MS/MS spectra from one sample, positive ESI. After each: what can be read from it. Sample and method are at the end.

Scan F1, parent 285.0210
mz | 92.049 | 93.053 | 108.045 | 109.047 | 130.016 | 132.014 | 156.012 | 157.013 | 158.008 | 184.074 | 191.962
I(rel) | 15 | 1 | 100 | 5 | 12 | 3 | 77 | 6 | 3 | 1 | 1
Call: Likely Sulfachloropyridazine, Nc1ccc(S(=O)(=O)Nc2ccc(Cl)nn2)cc1 or a close isomer (C10H9ClN4O2S, [M+H]+). Likely class: Benzene and substituted derivatives. It comes off at 3.6 min.
Fragment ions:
- m/z 156.012 C6H6NO2S+ (loss of C4H4ClN3)
- m/z 130.016 C4H5ClN3+ (loss of C6H5NO2S)
- m/z 108.045 C6H6NO+ (loss of C4H4ClN3OS)
- m/z 92.049 C6H6N+ (loss of C4H4ClN3O2S)
Ranked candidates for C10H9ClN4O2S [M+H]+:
- Sulfachloropyridazine, Nc1ccc(S(=O)(=O)Nc2ccc(Cl)nn2)cc1, p=0.40
- Sulfaclozine, Nc1ccc(S(=O)(=O)Nc2cncc(Cl)n2)cc1, p=0.06
- not listed, p=0.54

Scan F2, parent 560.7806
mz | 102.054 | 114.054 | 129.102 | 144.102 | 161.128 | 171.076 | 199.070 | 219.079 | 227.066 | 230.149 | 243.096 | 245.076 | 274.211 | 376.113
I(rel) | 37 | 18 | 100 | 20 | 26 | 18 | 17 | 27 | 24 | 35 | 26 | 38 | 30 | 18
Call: By mass alone: 102.054 C4H8NO2+. It comes off at 3.7 min.

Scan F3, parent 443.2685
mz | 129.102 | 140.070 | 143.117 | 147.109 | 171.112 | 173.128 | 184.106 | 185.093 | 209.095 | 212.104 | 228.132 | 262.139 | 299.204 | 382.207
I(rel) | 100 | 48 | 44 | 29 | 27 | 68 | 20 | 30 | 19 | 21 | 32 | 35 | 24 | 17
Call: Unassigned. It comes off at 3.7 min.

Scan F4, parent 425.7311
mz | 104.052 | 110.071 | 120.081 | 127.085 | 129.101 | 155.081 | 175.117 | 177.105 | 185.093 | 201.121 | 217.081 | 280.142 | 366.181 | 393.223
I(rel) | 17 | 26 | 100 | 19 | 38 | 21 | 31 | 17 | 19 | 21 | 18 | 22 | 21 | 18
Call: No confident match or formula. It comes off at 3.9 min.

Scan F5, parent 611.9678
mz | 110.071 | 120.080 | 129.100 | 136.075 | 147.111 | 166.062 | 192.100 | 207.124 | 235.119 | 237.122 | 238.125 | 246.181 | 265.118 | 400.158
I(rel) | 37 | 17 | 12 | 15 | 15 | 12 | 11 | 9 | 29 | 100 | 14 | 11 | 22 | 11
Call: By mass alone: 147.111 C6H15N2O2+. It comes off at 4.2 min.

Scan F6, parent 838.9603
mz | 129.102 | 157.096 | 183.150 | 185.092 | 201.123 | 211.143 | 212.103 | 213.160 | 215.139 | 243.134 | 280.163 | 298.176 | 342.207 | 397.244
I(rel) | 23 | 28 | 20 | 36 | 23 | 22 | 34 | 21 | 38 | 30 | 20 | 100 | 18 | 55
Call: Unknown. It comes off at 4.7 min.

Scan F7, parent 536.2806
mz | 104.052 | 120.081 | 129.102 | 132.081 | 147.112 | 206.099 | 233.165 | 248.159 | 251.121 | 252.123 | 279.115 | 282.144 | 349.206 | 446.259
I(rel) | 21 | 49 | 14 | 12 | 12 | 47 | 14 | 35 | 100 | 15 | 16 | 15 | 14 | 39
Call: Not annotated. It comes off at 4.7 min.

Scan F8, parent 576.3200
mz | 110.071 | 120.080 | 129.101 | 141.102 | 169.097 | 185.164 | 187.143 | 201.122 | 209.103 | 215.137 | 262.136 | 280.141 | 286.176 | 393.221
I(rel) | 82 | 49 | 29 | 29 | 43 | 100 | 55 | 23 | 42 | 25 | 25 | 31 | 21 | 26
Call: Best ion formula, uncertain: C25H46N5O10+. The call may need more than this one scan. It comes off at 4.7 min.
Fragment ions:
- m/z 393.221 C17H33N2O8+ (loss of C8H13N3O2)
- m/z 286.176 C13H24N3O4+
- m/z 262.136 C17H16N3+
- m/z 201.122 C9H17N2O3+
- m/z 187.143 C9H19N2O2+
- m/z 185.164 C10H21N2O+
- m/z 169.097 C8H13N2O2+
- m/z 141.102 C7H13N2O+
- m/z 110.071 C5H8N3+
Ranked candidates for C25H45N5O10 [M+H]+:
- MFO-1, CC(=O)N(O)CCCCCNC(=O)CCC(=O)N(O)CCCCCNC(=O)CCC(=O)N(O)CCCCC(=O)O, p=0.33
- not listed, p=0.67

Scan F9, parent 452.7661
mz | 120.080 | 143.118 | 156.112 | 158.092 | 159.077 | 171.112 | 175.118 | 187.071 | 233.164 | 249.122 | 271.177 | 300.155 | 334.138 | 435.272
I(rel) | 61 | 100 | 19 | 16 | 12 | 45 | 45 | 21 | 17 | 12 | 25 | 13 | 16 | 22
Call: Not annotated. It comes off at 5.0 min.

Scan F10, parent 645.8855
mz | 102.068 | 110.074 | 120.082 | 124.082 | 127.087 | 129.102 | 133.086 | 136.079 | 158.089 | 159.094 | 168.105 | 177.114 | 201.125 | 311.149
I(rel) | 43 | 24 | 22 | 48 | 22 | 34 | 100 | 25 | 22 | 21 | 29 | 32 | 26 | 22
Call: No annotation. It comes off at 5.1 min.

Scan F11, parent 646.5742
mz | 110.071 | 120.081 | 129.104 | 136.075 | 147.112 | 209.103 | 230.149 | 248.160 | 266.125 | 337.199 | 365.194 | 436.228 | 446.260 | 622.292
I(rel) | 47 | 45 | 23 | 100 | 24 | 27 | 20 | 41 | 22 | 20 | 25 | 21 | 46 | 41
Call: No confident match or formula. It comes off at 5.5 min.

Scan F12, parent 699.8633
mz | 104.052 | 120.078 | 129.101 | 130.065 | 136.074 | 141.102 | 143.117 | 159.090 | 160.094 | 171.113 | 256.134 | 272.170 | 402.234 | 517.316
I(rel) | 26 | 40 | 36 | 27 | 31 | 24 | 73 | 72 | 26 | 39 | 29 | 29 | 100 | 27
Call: By mass alone: 130.065 C9H8N+. Commonly read as 130.065 (indole methylene), though other structures fit. It comes off at 5.6 min.

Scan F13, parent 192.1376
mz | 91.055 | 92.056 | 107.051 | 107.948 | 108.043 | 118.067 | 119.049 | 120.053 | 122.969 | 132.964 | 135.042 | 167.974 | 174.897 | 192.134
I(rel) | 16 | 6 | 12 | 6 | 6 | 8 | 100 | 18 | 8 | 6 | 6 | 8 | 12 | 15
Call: Ion formula C12H18NO+; adduct and structure open. A better scan would help confirm this. It comes off at 6.0 min.
Fragment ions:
- m/z 119.049 C8H7O+ (loss of C4H11N)
- m/z 108.043 C6H6NO+ (loss of C6H12)
- m/z 91.055 C7H7+ (loss of C5H11NO)

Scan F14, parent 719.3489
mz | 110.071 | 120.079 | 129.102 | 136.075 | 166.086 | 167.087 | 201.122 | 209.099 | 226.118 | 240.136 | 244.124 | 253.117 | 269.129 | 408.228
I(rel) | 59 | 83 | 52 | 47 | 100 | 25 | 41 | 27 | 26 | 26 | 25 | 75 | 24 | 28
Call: Unknown. It comes off at 6.0 min.

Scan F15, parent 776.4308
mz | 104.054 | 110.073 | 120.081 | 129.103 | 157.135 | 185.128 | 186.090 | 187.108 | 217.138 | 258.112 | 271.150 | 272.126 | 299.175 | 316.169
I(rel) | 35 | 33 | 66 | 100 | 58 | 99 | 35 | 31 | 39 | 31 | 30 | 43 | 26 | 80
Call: By mass alone: 157.135 C8H17N2O+. It comes off at 6.3 min.

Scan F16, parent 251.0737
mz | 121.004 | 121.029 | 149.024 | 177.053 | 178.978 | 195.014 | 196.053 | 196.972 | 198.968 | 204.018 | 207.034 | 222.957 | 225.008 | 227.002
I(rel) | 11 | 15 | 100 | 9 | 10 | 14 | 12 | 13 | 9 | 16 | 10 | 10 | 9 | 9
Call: Ranked ion formulas (unconfirmed): C13H15O3S+ 0.09. It comes off at 6.8 min.

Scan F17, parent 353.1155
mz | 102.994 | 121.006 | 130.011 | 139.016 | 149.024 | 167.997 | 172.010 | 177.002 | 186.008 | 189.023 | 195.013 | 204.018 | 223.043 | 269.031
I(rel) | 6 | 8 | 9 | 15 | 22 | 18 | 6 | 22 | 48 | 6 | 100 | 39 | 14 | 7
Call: Ranked ion formulas (unconfirmed): C11H21N4O7S+ 0.36. It comes off at 6.8 min.

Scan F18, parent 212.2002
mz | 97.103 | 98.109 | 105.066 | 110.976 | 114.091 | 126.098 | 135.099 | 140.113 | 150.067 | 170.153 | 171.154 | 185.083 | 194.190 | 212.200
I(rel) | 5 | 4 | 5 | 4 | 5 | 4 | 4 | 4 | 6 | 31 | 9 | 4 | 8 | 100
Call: Likely formula C13H25NO ([M+H]+, ion C13H26NO+). It comes off at 7.1 min.

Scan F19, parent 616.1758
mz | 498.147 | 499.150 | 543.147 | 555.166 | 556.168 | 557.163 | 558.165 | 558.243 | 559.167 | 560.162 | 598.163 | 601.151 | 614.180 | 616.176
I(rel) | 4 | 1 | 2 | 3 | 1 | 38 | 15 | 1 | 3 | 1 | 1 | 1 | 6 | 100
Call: Ranked ion formulas (unconfirmed): C28H30N3O13+ 0.20. It comes off at 7.3 min.

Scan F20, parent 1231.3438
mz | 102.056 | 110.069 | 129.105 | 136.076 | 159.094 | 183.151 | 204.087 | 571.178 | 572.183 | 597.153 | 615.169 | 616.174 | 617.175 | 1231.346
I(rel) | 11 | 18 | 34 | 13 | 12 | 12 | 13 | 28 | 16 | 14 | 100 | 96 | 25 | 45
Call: Possibly a dimer of the ion at 616.174. By mass alone: 102.056 C4H8NO2+. It comes off at 7.3 min.

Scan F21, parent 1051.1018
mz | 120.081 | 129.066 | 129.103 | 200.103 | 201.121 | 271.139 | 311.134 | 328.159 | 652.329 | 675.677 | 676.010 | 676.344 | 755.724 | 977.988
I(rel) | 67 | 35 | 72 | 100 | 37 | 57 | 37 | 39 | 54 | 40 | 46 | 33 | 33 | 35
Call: Unassigned. It comes off at 7.4 min.

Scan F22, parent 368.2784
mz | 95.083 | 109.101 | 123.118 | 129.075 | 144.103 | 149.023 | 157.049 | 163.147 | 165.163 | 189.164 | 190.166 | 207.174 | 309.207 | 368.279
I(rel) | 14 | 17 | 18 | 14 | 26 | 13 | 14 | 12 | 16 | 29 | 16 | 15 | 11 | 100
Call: Best ion formula, uncertain: C21H38NO4+. It comes off at 7.5 min.

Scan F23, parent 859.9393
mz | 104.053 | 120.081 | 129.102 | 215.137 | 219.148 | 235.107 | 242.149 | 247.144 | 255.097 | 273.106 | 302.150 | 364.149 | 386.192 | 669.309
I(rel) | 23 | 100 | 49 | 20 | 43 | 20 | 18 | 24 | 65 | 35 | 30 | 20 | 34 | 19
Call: Unknown. It comes off at 7.8 min.

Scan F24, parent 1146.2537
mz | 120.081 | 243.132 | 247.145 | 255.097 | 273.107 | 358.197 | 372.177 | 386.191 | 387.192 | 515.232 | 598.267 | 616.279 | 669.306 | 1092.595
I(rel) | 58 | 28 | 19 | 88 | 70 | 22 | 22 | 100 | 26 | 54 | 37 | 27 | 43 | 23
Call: Not annotated. It comes off at 7.8 min.

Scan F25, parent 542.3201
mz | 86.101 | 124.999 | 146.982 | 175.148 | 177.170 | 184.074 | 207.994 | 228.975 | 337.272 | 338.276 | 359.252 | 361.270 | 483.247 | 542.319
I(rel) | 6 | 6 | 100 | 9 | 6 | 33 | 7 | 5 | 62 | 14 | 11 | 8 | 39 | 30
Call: Tentatively the lipid LPC 18:2 (C26H50NO7P, [M+Na]+). It comes off at 8.4 min.
Fragment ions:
- m/z 542.319 C26H50NNaO7P+ precursor
- m/z 483.247 C23H41NaO7P+ (loss of C3H9N)
- m/z 175.148 C13H19+
- m/z 146.982 C2H5NaO4P+

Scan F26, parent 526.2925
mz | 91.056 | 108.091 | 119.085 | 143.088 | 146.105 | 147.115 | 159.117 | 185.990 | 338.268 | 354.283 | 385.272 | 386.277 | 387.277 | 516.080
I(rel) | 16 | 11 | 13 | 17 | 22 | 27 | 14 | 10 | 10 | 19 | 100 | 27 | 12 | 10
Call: Best ion formula, uncertain: C27H45NO7P+. Likely class: Glycerophospholipids. It comes off at 8.4 min.
Fragment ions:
- m/z 385.272 C25H37O3+ (loss of C2H8NO4P)
- m/z 338.268 C20H36NO3+ (loss of C7H9O4P)
- m/z 159.117 C12H15+
- m/z 147.115 C11H15+
- m/z 119.085 C9H11+
- m/z 91.056 C7H7+

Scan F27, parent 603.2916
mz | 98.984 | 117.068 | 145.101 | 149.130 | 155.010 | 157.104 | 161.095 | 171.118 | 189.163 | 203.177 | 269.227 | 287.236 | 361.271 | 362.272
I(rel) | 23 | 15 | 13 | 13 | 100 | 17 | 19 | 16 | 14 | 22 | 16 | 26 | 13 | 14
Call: Probably LPI 20:4, C29H49O12P, as [M+H-H2O]+. It comes off at 8.6 min.
Fragment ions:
- m/z 361.271 C23H37O3+
- m/z 287.236 C20H31O+
- m/z 269.227 C20H29+
- m/z 203.177 C15H23+
- m/z 189.163 C14H21+
- m/z 171.118 C13H15+
- m/z 161.095 C11H13O+
- m/z 155.010 C3H8O5P+
- m/z 145.101 C11H13+
- m/z 98.984 H4O4P+

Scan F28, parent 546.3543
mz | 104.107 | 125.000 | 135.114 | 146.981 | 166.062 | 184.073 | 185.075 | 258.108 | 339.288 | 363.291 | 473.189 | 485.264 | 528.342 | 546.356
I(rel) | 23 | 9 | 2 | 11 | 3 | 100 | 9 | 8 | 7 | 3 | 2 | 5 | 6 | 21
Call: Tentatively the lipid LPC 20:3 (C28H52NO7P, [M+H]+). It comes off at 8.8 min.
Fragment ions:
- m/z 546.356 C28H53NO7P+ precursor
- m/z 528.342 C28H51NO6P+ (loss of H2O)
- m/z 339.288 C21H39O3+
- m/z 258.108 C8H21NO6P+
- m/z 125.000 C2H6O4P+
- m/z 104.107 C5H14NO+

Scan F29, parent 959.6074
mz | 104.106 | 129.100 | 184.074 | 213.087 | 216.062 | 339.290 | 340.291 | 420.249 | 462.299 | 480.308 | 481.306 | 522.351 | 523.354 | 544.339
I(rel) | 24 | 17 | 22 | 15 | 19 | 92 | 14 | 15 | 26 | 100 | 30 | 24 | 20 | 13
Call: Ion formula C46H93N2O14P2+; adduct and structure open. A better scan would help confirm this. It comes off at 8.9 min.
Fragment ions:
- m/z 544.339 C28H51NO7P+
- m/z 216.062 C5H15NO6P+
- m/z 104.106 C5H14NO+

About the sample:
Source: Homo sapiens
Acquired on: maXis
Study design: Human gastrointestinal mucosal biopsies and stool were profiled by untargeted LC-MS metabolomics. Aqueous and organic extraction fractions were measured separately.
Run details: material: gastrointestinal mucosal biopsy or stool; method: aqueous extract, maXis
Title: Human dataset
